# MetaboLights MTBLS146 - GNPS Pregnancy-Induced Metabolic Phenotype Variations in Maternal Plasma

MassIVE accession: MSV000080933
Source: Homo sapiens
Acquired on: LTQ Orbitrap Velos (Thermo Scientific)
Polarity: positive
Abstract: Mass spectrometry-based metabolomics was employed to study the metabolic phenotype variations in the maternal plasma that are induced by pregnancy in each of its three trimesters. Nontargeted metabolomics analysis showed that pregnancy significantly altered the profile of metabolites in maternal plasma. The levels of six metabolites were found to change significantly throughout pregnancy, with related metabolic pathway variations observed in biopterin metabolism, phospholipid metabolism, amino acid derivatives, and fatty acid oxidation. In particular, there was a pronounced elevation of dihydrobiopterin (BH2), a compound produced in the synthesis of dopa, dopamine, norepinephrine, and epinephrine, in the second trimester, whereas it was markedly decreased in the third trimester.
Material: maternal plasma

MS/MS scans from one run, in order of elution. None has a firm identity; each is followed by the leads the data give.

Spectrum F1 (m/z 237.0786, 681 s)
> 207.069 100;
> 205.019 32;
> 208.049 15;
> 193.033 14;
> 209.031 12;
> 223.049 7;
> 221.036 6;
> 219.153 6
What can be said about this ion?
Reads as siloxane background ion. This scan alone may not settle the call. Confidence 0.93.

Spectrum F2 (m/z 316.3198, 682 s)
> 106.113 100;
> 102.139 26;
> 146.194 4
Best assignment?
Ion formula probably C19H42NO2+. This scan alone may not settle the call. Some main peaks are unassigned, so the spectrum may be mixed.

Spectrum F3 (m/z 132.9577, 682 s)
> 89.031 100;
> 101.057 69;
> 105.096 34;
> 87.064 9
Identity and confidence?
Reads as inorganic or metal-containing ion. This scan alone may not settle the call. Confidence 0.76.

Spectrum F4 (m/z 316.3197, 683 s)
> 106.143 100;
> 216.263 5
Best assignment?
Ion formula probably C19H42NO2+. This scan alone may not settle the call. Some main peaks are unassigned, so the spectrum may be mixed.

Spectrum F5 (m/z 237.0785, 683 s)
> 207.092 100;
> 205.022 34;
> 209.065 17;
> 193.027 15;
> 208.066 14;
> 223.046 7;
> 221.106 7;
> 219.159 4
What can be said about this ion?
Reads as siloxane background ion. This scan alone may not settle the call. Confidence 0.93.

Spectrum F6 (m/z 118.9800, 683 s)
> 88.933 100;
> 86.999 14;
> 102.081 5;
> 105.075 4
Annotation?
Reads as inorganic or metal-containing ion. This scan alone may not settle the call. Confidence 0.78.

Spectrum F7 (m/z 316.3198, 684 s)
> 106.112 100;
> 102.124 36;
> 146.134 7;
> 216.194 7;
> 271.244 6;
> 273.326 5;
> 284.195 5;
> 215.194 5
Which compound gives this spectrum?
Ion formula probably C19H42NO2+. This scan alone may not settle the call. Some main peaks are unassigned, so the spectrum may be mixed.

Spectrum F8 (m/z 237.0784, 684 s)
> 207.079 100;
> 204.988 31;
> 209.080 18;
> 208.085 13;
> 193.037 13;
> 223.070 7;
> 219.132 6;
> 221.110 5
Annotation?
Reads as siloxane background ion. This scan alone may not settle the call. Confidence 0.93.

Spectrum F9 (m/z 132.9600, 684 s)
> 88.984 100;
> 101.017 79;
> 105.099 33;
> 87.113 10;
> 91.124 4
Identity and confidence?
Reads as inorganic or metal-containing ion. This scan alone may not settle the call. Confidence 0.78.

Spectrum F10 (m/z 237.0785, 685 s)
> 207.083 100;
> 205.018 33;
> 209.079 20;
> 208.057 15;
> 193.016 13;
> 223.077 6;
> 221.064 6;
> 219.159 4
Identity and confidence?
Reads as siloxane background ion. This scan alone may not settle the call. Confidence 0.93.

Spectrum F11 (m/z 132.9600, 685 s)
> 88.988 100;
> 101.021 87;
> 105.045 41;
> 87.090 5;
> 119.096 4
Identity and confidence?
Reads as inorganic or metal-containing ion. This scan alone may not settle the call. Confidence 0.78.

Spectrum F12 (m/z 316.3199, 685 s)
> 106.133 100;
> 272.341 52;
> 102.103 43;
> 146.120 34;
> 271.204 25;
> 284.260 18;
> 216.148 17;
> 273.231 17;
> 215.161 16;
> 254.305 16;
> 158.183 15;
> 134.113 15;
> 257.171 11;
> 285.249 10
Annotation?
Ion formula probably C19H42NO2+. This scan alone may not settle the call. Some main peaks are unassigned, so the spectrum may be mixed.

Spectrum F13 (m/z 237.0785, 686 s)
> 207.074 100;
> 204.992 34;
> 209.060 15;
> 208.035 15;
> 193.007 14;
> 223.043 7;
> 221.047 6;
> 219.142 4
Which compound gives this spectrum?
Reads as siloxane background ion. This scan alone may not settle the call. Confidence 0.93.

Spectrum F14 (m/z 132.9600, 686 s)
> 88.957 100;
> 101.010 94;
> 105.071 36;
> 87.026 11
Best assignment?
Reads as inorganic or metal-containing ion. This scan alone may not settle the call. Confidence 0.78.

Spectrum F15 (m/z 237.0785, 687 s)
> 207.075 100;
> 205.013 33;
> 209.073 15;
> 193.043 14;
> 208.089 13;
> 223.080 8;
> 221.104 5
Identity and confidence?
Reads as siloxane background ion. This scan alone may not settle the call. Confidence 0.93.

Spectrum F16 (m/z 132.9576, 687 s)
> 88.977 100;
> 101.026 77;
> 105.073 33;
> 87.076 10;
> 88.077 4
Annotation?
Reads as inorganic or metal-containing ion. This scan alone may not settle the call. Confidence 0.77.

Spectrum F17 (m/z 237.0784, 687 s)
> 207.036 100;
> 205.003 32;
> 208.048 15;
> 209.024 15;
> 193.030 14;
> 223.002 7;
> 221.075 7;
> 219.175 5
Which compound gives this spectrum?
Reads as siloxane background ion. This scan alone may not settle the call. Confidence 0.93.

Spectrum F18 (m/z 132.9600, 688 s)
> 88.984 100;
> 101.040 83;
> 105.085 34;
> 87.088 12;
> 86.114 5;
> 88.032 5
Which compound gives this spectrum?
Reads as inorganic or metal-containing ion. This scan alone may not settle the call. Confidence 0.78.

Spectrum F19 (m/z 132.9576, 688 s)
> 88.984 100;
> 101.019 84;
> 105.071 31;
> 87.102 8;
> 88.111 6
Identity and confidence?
Reads as inorganic or metal-containing ion. This scan alone may not settle the call. Confidence 0.75.

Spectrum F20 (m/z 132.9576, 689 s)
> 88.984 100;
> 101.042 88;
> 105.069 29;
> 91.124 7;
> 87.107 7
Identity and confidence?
Reads as inorganic or metal-containing ion. This scan alone may not settle the call. Confidence 0.63.

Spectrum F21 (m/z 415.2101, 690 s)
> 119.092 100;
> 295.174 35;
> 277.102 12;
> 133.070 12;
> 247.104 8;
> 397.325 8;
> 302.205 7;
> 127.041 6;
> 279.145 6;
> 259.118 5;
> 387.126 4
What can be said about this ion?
Ion formula probably C24H31O6+. This scan alone may not settle the call.

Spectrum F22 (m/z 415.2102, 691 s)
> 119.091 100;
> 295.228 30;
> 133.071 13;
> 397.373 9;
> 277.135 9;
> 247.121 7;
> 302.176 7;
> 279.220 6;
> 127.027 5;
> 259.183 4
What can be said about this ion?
Ion formula probably C24H31O6+. This scan alone may not settle the call.

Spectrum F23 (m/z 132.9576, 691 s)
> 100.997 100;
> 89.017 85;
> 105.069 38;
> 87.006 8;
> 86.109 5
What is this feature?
Reads as inorganic or metal-containing ion. This scan alone may not settle the call. Confidence 0.65.

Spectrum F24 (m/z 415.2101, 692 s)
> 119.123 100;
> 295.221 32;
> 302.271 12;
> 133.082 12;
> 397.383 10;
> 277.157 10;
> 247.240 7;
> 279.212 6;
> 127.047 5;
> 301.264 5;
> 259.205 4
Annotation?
Ion formula probably C24H31O6+. This scan alone may not settle the call. Some main peaks are unassigned, so the spectrum may be mixed.

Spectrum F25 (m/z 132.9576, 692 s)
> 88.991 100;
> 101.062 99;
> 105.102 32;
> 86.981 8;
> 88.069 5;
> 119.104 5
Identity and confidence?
Reads as inorganic or metal-containing ion. This scan alone may not settle the call. Confidence 0.68.

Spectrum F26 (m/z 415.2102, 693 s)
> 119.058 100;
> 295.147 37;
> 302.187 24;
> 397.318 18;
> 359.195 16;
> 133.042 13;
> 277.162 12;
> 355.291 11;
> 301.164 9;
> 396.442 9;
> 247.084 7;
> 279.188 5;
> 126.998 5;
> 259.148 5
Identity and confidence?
Ion formula probably C24H31O6+. This scan alone may not settle the call. Some main peaks are unassigned, so the spectrum may be mixed.

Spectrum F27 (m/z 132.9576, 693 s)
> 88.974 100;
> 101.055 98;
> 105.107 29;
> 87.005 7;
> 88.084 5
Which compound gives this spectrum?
Reads as inorganic or metal-containing ion. This scan alone may not settle the call. Confidence 0.74.

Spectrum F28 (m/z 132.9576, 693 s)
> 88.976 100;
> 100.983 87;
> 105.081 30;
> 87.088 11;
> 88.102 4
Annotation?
Reads as inorganic or metal-containing ion. This scan alone may not settle the call. Confidence 0.74.

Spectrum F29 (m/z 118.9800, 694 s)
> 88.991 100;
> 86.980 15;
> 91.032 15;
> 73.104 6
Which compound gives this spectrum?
Reads as inorganic or metal-containing ion. This scan alone may not settle the call. Confidence 0.78.
